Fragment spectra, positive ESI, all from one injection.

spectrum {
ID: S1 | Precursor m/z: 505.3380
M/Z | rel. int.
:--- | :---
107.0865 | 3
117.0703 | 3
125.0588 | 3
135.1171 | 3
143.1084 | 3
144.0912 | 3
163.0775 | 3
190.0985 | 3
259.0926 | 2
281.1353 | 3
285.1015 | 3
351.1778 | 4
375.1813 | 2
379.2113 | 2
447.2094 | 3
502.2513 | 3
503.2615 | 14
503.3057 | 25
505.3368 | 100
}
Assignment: Low-mass fragments fit 143.1084 C8H15O2+, 107.0865 C8H11+. Formula: undetermined. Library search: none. tR 5.0 min.

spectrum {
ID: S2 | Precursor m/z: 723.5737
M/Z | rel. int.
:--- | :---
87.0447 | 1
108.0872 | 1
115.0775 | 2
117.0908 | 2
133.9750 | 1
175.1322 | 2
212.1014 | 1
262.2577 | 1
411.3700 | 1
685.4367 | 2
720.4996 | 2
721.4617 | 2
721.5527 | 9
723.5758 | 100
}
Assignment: Low-mass fragments fit 115.0775 C6H11O2+, 87.0447 C4H7O2+. Formula: undetermined. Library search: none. tR 10.2 min.

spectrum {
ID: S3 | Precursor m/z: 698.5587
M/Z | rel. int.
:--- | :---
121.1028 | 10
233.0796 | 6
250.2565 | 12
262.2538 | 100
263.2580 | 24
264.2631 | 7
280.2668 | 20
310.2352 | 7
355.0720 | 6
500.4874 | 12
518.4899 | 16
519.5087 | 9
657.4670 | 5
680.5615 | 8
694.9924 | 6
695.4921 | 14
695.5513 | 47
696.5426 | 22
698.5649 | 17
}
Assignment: Ion C40H76NO8+, likely [M+H]+ of C40H75NO8; structure open. Class: Sphingolipids. A better scan would help confirm this. Estimated probability 0.88. tR 9.6 min.
Annotated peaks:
  698.5649 C40H76NO8+ precursor
  519.5087 C35H67O2+
  518.4899 C34H64NO2+
  500.4874 C34H62NO+
  310.2352 C18H32NO3+
  280.2668 C18H34NO+
  262.2538 C18H32N+
  233.0796 C13H13O4+
  121.1028 C9H13+

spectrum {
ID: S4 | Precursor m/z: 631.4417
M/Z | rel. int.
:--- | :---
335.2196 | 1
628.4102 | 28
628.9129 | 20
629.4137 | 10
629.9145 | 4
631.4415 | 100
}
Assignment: Best ion formula, uncertain: C32H64NaO10+. tR 8.3 min.

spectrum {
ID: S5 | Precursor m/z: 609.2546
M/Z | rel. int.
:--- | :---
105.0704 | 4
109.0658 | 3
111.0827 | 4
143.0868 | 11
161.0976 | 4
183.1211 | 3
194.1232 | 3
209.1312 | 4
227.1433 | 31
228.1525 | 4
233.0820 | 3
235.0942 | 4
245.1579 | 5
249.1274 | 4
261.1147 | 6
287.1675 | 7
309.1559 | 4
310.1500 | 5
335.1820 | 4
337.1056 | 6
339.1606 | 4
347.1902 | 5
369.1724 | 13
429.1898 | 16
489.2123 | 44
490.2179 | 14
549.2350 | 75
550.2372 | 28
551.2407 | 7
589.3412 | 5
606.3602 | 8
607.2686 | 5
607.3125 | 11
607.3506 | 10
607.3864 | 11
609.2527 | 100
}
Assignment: Ion C28H42NaO13+, likely [M+Na]+ of C28H42O13; structure open. A better scan would help confirm this. Estimated probability 0.90. tR 5.3 min.
Annotated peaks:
  609.2527 C28H42NaO13+ precursor
  429.1898 C22H30NaO7+
  369.1724 C15H29O10+
  339.1606 C19H24NaO4+
  309.1559 C13H25O8+
  287.1675 C18H23O3+
  261.1147 C15H17O4+
  233.0820 C13H13O4+
  161.0976 C11H13O+
  143.0868 C11H11+
  109.0658 C7H9O+
  105.0704 C8H9+

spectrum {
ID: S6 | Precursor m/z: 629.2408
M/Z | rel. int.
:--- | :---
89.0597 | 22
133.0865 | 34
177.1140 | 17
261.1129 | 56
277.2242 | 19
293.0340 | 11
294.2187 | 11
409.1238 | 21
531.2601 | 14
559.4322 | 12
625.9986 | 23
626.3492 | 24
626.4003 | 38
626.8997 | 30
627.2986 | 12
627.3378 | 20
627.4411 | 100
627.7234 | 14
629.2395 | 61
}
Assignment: Precursor loses H3PO4 to 531.2601. Low-mass fragments fit 89.0597 C4H9O2+. Commonly read as 89.0597 (polyethylene glycol unit), though other structures fit. Formula: undetermined. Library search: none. tR 7.8 min.

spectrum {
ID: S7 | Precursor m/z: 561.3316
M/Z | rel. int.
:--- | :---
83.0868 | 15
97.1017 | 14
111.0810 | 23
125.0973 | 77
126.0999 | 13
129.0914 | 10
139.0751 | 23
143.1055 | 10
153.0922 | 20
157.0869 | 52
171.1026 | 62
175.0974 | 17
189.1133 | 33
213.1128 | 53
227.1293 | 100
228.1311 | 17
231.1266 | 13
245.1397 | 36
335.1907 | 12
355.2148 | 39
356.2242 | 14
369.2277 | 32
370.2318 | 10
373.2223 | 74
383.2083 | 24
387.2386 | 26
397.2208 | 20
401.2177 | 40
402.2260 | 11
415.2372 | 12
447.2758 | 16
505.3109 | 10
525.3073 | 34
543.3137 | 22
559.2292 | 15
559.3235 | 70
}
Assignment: Best ion formula, uncertain: C28H49O11+. tR 5.5 min.
Annotated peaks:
  543.3137 C28H47O10+
  525.3073 C28H45O9+
  447.2758 C26H39O6+
  415.2372 C21H35O8+
  401.2177 C20H33O8+
  397.2208 C21H33O7+
  387.2386 C20H35O7+
  383.2083 C20H31O7+
  373.2223 C19H33O7+
  369.2277 C20H33O6+
  355.2148 C19H31O6+
  245.1397 C12H21O5+
  227.1293 C12H19O4+
  213.1128 C11H17O4+
  189.1133 C9H17O4+
  175.0974 C8H15O4+
  171.1026 C9H15O3+
  157.0869 C8H13O3+
  153.0922 C9H13O2+
  143.1055 C8H15O2+
  139.0751 C8H11O2+
  129.0914 C7H13O2+
  125.0973 C8H13O+
  111.0810 C7H11O+
  97.1017 C7H13+
  83.0868 C6H11+

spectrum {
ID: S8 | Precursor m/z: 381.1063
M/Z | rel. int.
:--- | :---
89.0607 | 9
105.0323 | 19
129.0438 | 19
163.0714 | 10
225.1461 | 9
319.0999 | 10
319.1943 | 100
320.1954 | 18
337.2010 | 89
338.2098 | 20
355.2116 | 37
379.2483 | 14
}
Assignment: Best ion formula, uncertain: C20H22KO5+. This ion alone may not settle the call. Some main peaks are unassigned, so the spectrum may be mixed. tR 6.8 min.

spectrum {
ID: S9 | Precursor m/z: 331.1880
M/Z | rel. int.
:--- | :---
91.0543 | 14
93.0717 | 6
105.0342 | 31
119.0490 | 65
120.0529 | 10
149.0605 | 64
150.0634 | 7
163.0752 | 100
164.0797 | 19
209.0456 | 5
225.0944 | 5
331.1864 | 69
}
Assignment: Low-mass fragments fit 93.0717 C7H9+. Tentative formulas, best first: C15H27N2O6+ (91% of fragment height). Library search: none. tR 6.3 min.

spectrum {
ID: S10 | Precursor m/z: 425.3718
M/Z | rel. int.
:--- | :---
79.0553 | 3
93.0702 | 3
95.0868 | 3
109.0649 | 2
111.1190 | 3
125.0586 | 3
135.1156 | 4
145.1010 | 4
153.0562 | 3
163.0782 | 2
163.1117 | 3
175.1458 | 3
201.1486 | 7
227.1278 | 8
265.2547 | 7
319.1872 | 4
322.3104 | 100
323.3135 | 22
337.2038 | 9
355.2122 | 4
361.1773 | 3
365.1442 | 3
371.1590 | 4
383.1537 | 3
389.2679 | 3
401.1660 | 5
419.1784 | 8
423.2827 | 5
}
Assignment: Tentatively CCCCCCCCC=CCCCCCCCC(=O)NCCC[N+](C)(C)CC(=O)[O-] or a related isomer (C25H48N2O3, [M+H]+). Estimated probability 0.61. tR 6.6 min.
Chance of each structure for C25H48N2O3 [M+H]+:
  CCCCCCCCC=CCCCCCCCC(=O)NCCC[N+](C)(C)CC(=O)[O-] (0.61)
  other (0.39)
Annotated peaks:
  322.3104 C21H40NO+
  265.2547 C18H33O+
  201.1486 C11H21O3+
  145.1010 C11H13+

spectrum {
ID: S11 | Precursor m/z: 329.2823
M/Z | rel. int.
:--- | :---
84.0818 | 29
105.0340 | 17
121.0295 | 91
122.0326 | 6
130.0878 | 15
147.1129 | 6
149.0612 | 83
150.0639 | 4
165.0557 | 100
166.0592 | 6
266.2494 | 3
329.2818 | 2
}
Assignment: Ion C18H37N2O3+, likely [M+H]+ of C18H36N2O3; structure open. Estimated probability 0.72. tR 5.1 min.
Chance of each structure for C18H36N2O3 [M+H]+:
  Lauroyl Lysine, CCCCCCCCCCCC(=O)NCCCCC(N)C(=O)O (0.09)
  Lys-C12:0, CCCCCCCCCCCC(=O)NC(CCCCN)C(=O)O (0.07)
  other (0.84)
Annotated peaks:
  329.2818 C18H37N2O3+ precursor
  149.0612 C9H9O2+
  147.1129 C6H15N2O2+
  130.0878 C6H12NO2+
  121.0295 C7H5O2+
  105.0340 C7H5O+
  84.0818 C5H10N+

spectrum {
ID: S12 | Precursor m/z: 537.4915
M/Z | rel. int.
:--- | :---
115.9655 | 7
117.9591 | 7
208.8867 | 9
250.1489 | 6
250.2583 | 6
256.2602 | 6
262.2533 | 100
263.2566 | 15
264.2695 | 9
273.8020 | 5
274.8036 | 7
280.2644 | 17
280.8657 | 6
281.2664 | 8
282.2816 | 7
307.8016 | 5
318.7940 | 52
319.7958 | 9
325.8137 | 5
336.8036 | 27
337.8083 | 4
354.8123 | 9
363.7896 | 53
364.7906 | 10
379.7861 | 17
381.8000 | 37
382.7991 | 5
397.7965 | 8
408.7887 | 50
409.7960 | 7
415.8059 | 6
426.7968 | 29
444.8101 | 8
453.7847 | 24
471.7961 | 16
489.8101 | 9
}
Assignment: Best ion formula, uncertain: C34H65O4+. This ion alone may not settle the call. Some main peaks are unassigned, so the spectrum may be mixed. tR 10.5 min.

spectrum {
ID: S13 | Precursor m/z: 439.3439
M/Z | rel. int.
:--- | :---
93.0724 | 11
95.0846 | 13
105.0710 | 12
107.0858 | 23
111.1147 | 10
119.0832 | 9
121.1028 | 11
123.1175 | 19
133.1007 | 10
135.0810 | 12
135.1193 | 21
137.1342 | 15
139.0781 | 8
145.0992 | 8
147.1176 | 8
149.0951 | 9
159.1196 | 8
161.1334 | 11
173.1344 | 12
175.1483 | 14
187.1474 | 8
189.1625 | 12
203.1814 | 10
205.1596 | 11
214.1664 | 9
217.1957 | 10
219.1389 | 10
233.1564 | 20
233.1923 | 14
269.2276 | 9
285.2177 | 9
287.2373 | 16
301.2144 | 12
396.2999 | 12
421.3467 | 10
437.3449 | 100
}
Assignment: Low-mass fragments fit 147.1176 C11H15+, 137.1342 C10H17+, 123.1175 C9H15+, 121.1028 C9H13+. Formula: undetermined. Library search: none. tR 9.1 min.

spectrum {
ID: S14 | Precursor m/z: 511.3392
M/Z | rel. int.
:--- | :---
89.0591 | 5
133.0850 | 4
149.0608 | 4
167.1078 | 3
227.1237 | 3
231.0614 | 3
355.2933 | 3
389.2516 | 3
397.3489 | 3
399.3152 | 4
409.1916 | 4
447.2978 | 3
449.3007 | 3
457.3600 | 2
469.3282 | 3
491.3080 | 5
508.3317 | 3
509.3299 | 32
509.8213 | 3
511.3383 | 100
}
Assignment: Precursor loses C2H2O to 469.3282. Low-mass fragments fit 89.0591 C4H9O2+. Commonly read as 89.0591 (polyethylene glycol unit), though other structures fit. Formula: undetermined. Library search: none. tR 7.6 min.

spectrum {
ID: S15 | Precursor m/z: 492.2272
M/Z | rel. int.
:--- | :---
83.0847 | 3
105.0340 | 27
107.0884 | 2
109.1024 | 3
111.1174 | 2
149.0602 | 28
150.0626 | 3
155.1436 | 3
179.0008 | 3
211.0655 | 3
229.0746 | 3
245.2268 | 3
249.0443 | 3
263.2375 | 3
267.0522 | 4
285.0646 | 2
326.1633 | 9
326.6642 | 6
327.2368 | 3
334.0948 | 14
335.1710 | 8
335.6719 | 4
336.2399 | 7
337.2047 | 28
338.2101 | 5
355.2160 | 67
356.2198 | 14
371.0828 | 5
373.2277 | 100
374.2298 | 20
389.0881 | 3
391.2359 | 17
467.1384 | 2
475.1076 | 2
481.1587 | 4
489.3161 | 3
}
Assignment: Tentative formulas, best first: C22H38NO9S+ (86% of fragment height). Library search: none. tR 6.0 min.

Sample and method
Organism or sample type: Homo sapiens
MS platform: maXis
This injection: treatment: after probiotic supplement; material: rectal swab; clinical group: pregnant; method: C18 RP-UHPLC, positive, Bruker maXis Impact
Project: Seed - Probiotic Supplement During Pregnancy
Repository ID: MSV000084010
